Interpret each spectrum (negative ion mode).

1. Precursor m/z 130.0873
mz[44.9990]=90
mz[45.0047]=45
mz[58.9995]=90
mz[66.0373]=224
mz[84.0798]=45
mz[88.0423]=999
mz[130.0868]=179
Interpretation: The ion is C6H12NO2-. A better scan would help confirm this. Much of the strong signal is not assigned to this ion. It comes off at 4.2 min.

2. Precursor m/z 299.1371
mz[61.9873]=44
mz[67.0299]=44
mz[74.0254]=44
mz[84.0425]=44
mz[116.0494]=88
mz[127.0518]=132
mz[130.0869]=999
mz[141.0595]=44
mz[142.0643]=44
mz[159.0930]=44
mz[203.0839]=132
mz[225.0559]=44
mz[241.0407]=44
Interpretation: Tentative formulas, best first: C12H19N4O5-, score 0.19; C10H24N2O6P-, score 0.09. It comes off at 4.2 min.

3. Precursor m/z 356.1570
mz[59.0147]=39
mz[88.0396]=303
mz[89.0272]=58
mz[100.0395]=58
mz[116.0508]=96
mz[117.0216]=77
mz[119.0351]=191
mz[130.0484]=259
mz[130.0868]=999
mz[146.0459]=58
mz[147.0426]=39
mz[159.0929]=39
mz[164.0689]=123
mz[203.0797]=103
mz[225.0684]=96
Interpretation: Tentative composition C13H26NO10-. Another ion of the same compound would help confirm this. It comes off at 4.2 min.
Peak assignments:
146.0459 C5H8NO4-
130.0868 C6H12NO2-
119.0351 C4H7O4-
116.0508 C8H6N-
100.0395 C4H6NO2-
88.0396 C3H6NO2-

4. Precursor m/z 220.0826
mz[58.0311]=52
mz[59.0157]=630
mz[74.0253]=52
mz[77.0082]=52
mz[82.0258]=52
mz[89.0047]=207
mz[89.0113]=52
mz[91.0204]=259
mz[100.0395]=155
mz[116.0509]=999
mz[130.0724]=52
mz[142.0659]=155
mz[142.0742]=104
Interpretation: Tentative composition C8H14NO6-. A better scan would help confirm this. It comes off at 4.1 min.

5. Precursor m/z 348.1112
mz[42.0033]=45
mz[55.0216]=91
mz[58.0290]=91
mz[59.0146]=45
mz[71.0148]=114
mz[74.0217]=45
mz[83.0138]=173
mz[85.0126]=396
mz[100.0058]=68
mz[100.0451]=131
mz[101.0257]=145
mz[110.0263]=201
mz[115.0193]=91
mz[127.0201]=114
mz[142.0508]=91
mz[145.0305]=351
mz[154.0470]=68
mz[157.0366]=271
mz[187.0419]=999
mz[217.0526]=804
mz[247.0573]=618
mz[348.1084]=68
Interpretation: Losses from the precursor: C8H13NO5 to 145.0305. Low-mass fragments fit 71.0148 C3H3O2-, 58.0290 C2H4NO-. It comes off at 4.2 min.

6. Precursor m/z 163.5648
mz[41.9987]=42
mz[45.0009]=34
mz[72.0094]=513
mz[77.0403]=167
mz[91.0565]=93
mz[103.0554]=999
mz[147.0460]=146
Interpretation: Unknown. The spectrum may be mixed. It comes off at 4.2 min.

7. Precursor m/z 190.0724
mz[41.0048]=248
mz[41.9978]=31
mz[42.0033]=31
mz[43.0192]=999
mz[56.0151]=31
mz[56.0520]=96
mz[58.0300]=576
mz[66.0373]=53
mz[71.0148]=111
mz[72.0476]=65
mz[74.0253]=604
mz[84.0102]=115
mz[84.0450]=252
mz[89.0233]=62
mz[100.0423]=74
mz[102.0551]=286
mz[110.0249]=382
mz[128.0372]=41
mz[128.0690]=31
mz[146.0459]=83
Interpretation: C7H12NO5-; most likely C7H13NO5 as [M-H]-. No structure assigned. Likely class: Carboxylic acids and derivatives. It comes off at 4.2 min.
Peak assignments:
146.0459 C5H8NO4-
110.0249 C5H4NO2-
102.0551 C4H8NO2-
89.0233 C3H5O3-
84.0450 C4H6NO-
84.0102 C3H2NO2-
74.0253 C2H4NO2-
71.0148 C3H3O2-
58.0300 C2H4NO-
56.0520 C3H6N-
43.0192 C2H3O-
41.0048 C2HO-
Structure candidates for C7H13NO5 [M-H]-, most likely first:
N-lactoylthreonine, CC(O)C(=O)NC(C(=O)O)C(C)O, p=21%
not listed, p=79%

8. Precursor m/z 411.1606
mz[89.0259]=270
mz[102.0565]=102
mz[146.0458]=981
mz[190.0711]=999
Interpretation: Tentative formulas, best first: C19H27N2O6S-, score 0.27. Low-mass fragments fit 102.0565 C4H8NO2-. It comes off at 4.2 min.

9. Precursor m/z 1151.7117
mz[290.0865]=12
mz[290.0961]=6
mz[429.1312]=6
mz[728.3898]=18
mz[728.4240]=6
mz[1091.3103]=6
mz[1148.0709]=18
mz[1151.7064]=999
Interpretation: Tentative composition C57H103N2O21-. It comes off at 4.2 min.
Peak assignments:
1151.7064 C57H103N2O21- (precursor)
728.4240 C37H62NO13-
290.0961 C22H12N-
290.0865 C11H16NO8-
Structure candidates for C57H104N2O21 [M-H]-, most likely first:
GM3 d18:1/16:0, CCCCCCCCCCCCCC=CC(O)C(COC1OC(CO)C(OC2OC(CO)C(O)C(OC3(C(=O)O)CC(O)C(NC(C)=O)C(C(O)C(O)CO)O3)C2O)C(O)C1O)NC(=O)CCCCCCCCCCCCCCC, p=42%
not listed, p=58%

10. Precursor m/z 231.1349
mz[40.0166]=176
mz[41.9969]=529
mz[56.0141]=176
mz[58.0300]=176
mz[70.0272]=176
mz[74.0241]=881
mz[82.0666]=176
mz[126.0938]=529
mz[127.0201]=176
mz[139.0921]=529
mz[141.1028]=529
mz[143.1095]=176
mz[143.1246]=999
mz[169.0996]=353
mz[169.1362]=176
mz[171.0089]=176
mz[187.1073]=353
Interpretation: Tentative composition C10H19N2O4-. A better scan would help confirm this. It comes off at 4.1 min.
Peak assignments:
187.1073 C8H15N2O3-
169.1362 C9H17N2O-
169.0996 C8H13N2O2-
141.1028 C7H13N2O-
126.0938 C7H12NO-
82.0666 C5H8N-
74.0241 C2H4NO2-
58.0300 C2H4NO-
56.0141 C2H2NO-

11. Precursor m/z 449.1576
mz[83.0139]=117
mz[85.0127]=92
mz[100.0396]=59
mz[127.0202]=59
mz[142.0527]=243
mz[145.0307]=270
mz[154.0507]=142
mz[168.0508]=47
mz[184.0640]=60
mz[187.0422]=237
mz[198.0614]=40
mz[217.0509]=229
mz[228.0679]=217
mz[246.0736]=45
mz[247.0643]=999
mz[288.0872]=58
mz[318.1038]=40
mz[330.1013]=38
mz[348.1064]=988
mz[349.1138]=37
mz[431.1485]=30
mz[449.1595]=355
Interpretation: Tentative formulas, best first: C18H29N2O9S-, score 0.26. Low-mass fragments fit 83.0139 C4H3O2-. It comes off at 4.1 min.

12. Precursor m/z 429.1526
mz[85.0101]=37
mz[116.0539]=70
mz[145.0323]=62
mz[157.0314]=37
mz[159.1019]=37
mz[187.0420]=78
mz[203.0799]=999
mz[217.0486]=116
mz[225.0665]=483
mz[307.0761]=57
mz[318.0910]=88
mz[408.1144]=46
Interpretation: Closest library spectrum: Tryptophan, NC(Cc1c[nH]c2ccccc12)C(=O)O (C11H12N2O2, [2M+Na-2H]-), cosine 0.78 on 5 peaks; too weak to name it. It comes off at 4.2 min.

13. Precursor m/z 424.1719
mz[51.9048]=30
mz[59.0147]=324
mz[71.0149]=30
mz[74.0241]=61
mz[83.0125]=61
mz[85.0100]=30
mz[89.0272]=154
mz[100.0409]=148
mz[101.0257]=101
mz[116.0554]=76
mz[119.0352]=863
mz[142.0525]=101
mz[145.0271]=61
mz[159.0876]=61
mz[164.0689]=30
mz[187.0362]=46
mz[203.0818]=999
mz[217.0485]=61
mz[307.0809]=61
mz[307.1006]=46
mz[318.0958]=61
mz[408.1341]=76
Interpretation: Tentative composition C19H26N3O8-. It comes off at 4.1 min.
Peak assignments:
307.0809 C15H15O7-
203.0818 C11H11N2O2-
187.0362 C6H7N2O5-
142.0525 C6H8NO3-
119.0352 C4H7O4-
101.0257 C4H5O3-
100.0409 C4H6NO2-
74.0241 C2H4NO2-
59.0147 C2H3O2-

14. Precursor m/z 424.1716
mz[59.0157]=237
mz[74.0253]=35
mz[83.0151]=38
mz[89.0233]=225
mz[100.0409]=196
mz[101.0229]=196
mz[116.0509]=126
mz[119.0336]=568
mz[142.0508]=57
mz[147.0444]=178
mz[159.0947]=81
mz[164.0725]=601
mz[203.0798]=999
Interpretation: Tentative composition C19H26N3O8-. It comes off at 4.1 min.
Peak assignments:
164.0725 C9H10NO2-
147.0444 C9H7O2-
142.0508 C6H8NO3-
116.0509 C8H6N-
100.0409 C4H6NO2-

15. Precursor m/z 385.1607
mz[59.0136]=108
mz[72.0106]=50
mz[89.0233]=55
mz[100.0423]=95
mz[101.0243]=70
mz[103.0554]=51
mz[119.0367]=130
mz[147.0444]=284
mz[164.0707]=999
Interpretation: Tentative composition C17H25N2O8-. It comes off at 4.1 min.
Peak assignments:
164.0707 C9H10NO2-
147.0444 C9H7O2-
103.0554 C8H7-
101.0243 C4H5O3-
89.0233 C3H5O3-
72.0106 C2H2NO2-
59.0136 C2H3O2-

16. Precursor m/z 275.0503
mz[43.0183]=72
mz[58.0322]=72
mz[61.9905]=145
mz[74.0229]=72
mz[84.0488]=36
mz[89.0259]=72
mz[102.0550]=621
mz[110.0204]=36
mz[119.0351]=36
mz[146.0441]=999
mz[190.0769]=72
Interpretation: Low-mass fragments fit 102.0550 C4H8NO2-, 43.0183 C2H3O-. It comes off at 4.2 min.

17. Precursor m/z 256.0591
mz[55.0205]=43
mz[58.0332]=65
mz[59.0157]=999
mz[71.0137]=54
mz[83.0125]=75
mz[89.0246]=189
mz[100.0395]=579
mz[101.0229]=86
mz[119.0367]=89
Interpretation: C8H15ClNO6-; most likely C8H15NO6 as [M+Cl]-. No structure assigned. Much of the strong signal is not assigned to this ion. It comes off at 4.1 min.

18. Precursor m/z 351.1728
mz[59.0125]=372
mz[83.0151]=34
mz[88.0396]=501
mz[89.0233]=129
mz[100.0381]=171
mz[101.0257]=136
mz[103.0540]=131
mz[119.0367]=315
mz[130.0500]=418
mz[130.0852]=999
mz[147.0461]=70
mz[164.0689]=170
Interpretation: Low-mass fragments fit 89.0233 C3H5O3-, 88.0396 C3H6NO2-, 59.0125 C2H3O2-. It comes off at 4.2 min.

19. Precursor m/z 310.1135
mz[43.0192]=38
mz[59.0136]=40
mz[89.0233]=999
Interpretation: C11H20NO9-; most likely C11H21NO9 as [M-H]-. No structure assigned. It comes off at 4.1 min.
Peak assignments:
89.0233 C3H5O3-
59.0136 C2H3O2-

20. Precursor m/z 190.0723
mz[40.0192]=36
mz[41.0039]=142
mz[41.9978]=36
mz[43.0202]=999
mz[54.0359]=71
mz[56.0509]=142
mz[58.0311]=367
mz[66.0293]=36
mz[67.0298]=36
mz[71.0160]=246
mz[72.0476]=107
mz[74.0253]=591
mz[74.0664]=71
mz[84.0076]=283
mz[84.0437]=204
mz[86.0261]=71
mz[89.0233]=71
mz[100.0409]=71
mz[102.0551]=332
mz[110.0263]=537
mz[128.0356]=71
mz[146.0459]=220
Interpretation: C7H12NO5-; most likely C7H13NO5 as [M-H]-. No structure assigned. Likely class: Carboxylic acids and derivatives. It comes off at 4.1 min.
Peak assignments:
146.0459 C5H8NO4-
128.0356 C5H6NO3-
102.0551 C4H8NO2-
100.0409 C4H6NO2-
89.0233 C3H5O3-
86.0261 C3H4NO2-
84.0076 C3H2NO2-
74.0253 C2H4NO2-
58.0311 C2H4NO-
56.0509 C3H6N-
54.0359 C3H4N-
43.0202 C2H3O-
41.0039 C2HO-
Structure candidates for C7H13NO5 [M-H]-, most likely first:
N-lactoylthreonine, CC(O)C(=O)NC(C(=O)O)C(C)O, p=21%
not listed, p=79%

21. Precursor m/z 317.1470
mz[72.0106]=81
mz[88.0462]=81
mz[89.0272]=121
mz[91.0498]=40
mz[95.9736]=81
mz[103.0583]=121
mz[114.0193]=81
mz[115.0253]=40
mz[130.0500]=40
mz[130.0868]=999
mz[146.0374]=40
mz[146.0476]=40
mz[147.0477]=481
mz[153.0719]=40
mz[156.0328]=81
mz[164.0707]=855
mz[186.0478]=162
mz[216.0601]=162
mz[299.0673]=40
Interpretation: Low-mass fragments fit 114.0193 C4H4NO3-, 72.0106 C2H2NO2-. It comes off at 4.2 min.

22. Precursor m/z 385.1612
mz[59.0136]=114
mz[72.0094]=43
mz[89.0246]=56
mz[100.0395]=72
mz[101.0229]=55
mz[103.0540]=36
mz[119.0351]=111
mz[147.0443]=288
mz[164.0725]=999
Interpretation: Tentative composition C17H25N2O8-. It comes off at 4.2 min.
Peak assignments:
164.0725 C9H10NO2-
147.0443 C9H7O2-
119.0351 C4H7O4-
101.0229 C4H5O3-
100.0395 C4H6NO2-
89.0246 C3H5O3-
72.0094 C2H2NO2-
59.0136 C2H3O2-

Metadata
Source: Homo sapiens
MS platform: ABI Sciex 6600 TripleTOF
Strain: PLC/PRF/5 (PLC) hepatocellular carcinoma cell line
Material: Cultured cells
Genotype: wild type
Sample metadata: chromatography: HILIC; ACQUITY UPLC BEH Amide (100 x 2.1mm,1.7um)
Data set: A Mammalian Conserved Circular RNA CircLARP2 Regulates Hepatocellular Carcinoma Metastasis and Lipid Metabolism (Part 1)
